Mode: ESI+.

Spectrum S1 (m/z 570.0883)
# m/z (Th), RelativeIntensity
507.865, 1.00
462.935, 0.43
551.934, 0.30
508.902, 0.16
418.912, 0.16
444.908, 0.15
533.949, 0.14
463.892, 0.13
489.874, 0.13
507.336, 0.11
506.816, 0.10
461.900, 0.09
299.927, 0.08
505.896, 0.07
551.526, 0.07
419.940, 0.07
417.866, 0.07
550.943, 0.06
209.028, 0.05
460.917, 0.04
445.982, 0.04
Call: Reads as inorganic or metal-containing ion. Elutes at 183 s.

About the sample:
Sample origin: Fungi
Instrument: amaZon X
Study design: Crude extracts of many fungal strains isolated from plant root endosphere were profiled by UPLC-ESI-MS/MS for chemotaxonomy. Each run is a different strain in pure culture.
Preparation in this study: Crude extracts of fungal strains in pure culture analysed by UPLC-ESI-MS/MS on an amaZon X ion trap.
Setting: root endosphere isolate
Method: UPLC-ESI-MS/MS, amaZon X
Material: crude extract of pure fungal culture
Title: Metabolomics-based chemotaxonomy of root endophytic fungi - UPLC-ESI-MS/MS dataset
